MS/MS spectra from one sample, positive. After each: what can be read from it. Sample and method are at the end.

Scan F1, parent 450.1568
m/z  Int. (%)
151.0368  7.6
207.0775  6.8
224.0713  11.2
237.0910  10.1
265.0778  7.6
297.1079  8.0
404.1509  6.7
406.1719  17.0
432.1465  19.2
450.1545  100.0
Neutral losses: CH2O2 to 404.1509. RT 3.0 min.

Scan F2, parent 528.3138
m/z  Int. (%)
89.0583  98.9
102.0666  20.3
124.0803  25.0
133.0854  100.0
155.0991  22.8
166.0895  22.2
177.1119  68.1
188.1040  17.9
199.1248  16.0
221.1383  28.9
Tentatively [N-]=[N+]=NCCOCCOCCOCCOCCOCCOCCOCCOCCOCCOCCO (C22H45N3O11, [M+H]+). This scan alone may not settle the call. Confidence 0.62. RT 3.8 min.
Possible structures for C22H45N3O11 [M+H]+ (probability): 0.62 [N-]=[N+]=NCCOCCOCCOCCOCCOCCOCCOCCOCCOCCOCCO; 0.38 none of these

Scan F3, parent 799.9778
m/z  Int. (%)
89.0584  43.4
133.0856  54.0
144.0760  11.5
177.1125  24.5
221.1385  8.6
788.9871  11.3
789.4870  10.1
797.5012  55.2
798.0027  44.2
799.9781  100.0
Small ions: 144.0760 C5H10N3O2+, 133.0856 C6H13O3+. RT 3.8 min.

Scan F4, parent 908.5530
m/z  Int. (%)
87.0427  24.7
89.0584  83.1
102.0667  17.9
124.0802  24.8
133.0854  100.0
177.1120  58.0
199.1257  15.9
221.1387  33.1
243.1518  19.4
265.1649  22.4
Small ions: 133.0854 C6H13O3+. RT 4.4 min.

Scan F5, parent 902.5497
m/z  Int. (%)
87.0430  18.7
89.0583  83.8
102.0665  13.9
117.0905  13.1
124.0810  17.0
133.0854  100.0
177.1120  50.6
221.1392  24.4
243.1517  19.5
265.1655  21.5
Small ions: 133.0854 C6H13O3+, 117.0905 C6H13O2+. RT 4.2 min.

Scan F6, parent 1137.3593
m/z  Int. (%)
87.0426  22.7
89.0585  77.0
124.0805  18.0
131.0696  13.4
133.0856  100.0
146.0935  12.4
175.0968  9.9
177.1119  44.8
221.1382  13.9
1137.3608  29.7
Small ions: 133.0856 C6H13O3+, 131.0696 C6H11O3+. RT 4.3 min.

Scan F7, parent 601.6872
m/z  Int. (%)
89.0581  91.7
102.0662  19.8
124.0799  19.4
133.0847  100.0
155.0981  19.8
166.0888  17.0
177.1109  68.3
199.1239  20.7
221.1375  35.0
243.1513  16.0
Small ions: 102.0662 C3H8N3O+. RT 3.9 min.

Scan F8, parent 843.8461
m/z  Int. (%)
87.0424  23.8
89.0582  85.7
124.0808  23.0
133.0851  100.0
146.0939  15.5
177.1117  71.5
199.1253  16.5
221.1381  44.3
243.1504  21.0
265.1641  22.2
Small ions: 133.0851 C6H13O3+. RT 4.2 min.

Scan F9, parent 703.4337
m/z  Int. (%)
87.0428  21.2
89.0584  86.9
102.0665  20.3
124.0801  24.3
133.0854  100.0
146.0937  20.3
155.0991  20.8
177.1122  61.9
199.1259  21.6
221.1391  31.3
Small ions: 133.0854 C6H13O3+. RT 4.2 min.

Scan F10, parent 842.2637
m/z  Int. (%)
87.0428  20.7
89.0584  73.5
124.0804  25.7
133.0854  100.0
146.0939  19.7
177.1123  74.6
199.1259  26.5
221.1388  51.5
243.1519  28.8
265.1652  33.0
Small ions: 133.0854 C6H13O3+. RT 4.3 min.

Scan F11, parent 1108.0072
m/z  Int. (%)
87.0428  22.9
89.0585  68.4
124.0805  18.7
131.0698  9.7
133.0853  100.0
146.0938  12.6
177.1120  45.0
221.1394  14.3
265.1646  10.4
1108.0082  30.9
Small ions: 133.0853 C6H13O3+, 131.0698 C6H11O3+. RT 4.3 min.

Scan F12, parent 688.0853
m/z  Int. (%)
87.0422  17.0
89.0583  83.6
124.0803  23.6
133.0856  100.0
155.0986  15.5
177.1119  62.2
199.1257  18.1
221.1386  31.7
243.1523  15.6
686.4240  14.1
Small ions: 133.0856 C6H13O3+. RT 4.0 min.

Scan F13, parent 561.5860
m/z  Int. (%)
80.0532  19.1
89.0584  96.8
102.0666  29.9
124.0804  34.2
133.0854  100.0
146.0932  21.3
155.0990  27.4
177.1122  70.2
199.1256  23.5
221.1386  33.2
Small ions: 133.0854 C6H13O3+. RT 4.1 min.

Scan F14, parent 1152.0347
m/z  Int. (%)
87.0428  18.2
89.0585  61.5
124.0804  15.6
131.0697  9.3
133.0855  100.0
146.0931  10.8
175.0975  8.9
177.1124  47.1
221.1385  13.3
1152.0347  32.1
Small ions: 133.0855 C6H13O3+, 131.0697 C6H11O3+. RT 4.3 min.

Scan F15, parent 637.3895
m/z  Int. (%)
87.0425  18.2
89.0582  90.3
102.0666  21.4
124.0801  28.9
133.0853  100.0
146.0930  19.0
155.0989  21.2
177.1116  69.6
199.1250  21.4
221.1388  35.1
Tentative composition C33H58NaO10+. The call may need more than this one scan. RT 4.1 min.

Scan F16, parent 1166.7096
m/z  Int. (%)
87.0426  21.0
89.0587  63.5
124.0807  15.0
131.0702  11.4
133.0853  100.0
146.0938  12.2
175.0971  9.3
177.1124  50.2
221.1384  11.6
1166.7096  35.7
Small ions: 133.0853 C6H13O3+, 131.0702 C6H11O3+. RT 4.4 min.

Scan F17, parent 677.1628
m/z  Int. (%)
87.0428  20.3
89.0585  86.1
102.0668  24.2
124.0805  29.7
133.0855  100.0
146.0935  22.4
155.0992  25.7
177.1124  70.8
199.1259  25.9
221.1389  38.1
Small ions: 133.0855 C6H13O3+. RT 4.2 min.

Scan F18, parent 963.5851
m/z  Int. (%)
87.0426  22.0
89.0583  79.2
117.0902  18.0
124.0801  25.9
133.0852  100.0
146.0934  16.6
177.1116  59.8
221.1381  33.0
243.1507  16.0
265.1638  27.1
Small ions: 133.0852 C6H13O3+. RT 4.4 min.

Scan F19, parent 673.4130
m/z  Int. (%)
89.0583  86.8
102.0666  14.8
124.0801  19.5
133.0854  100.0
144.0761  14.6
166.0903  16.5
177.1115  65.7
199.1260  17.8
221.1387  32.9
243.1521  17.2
Small ions: 144.0761 C5H10N3O2+, 133.0854 C6H13O3+. RT 4.0 min.

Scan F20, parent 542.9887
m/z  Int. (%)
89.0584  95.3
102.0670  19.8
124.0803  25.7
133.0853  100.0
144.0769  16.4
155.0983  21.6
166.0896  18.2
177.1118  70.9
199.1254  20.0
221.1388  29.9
Small ions: 133.0853 C6H13O3+. RT 3.8 min.

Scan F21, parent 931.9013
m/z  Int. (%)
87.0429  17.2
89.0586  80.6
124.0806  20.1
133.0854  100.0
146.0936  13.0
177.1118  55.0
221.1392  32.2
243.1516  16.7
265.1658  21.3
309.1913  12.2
Small ions: 133.0854 C6H13O3+. RT 4.2 min.

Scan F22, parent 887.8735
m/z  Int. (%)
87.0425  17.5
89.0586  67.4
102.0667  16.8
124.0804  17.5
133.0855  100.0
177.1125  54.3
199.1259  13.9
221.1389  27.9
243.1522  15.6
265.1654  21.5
Small ions: 133.0855 C6H13O3+. RT 4.2 min.

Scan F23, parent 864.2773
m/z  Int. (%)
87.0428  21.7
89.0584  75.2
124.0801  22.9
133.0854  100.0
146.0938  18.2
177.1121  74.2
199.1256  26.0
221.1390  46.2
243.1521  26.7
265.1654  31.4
Small ions: 133.0854 C6H13O3+. RT 4.3 min.

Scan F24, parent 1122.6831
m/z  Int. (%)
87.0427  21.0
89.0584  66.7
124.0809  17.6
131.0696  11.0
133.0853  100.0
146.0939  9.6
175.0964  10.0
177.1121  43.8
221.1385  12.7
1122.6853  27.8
Small ions: 133.0853 C6H13O3+, 131.0696 C6H11O3+. RT 4.3 min.

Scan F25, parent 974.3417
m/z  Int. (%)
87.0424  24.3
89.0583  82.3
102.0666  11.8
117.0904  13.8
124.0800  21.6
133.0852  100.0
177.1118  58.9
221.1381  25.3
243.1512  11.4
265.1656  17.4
Small ions: 133.0852 C6H13O3+, 117.0904 C6H13O2+. RT 4.4 min.

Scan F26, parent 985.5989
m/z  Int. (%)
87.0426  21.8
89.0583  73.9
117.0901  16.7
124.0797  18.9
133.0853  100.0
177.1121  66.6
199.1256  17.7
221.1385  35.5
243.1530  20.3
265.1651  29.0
Small ions: 133.0853 C6H13O3+. RT 4.4 min.

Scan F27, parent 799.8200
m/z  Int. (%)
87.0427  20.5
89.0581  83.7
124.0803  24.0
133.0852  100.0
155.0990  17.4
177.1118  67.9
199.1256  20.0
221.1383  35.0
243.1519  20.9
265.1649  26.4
Small ions: 133.0852 C6H13O3+. RT 4.1 min.

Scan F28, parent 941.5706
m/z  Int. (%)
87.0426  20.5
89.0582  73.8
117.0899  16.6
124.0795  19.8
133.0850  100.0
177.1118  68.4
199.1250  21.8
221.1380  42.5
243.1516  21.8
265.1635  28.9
No annotation. RT 4.4 min.

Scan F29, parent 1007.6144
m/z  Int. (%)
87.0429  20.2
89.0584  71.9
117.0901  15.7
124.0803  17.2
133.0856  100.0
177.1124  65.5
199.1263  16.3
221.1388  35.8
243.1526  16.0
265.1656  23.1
Small ions: 133.0856 C6H13O3+. RT 4.4 min.

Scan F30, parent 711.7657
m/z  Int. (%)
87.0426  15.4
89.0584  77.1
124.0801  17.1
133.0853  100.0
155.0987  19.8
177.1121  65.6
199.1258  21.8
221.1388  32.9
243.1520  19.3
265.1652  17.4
Small ions: 133.0853 C6H13O3+. RT 4.0 min.

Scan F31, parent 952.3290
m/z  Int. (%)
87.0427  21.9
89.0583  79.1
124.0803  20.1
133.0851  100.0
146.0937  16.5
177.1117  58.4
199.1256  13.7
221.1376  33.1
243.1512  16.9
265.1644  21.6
Unknown. RT 4.4 min.

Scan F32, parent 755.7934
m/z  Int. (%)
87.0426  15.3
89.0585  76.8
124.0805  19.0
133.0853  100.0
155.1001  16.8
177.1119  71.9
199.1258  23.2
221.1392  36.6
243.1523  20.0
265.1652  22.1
Small ions: 133.0853 C6H13O3+. RT 4.1 min.

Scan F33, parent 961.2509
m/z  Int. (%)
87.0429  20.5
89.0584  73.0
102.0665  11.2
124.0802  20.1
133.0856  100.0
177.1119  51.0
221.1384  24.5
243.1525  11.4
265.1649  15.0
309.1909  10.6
Small ions: 133.0856 C6H13O3+. RT 4.2 min.

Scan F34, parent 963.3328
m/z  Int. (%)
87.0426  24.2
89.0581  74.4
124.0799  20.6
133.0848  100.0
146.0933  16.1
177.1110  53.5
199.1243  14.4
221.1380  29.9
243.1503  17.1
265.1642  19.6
No annotation. RT 4.4 min.

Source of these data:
Organism: Homo sapiens
Instrument: maXis impact HD
Study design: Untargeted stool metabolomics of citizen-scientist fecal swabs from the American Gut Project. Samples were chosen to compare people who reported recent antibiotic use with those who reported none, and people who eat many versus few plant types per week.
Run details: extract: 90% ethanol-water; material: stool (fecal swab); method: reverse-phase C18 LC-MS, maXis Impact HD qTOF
Project: American Gut Phase 1 - Metabolomics
MassIVE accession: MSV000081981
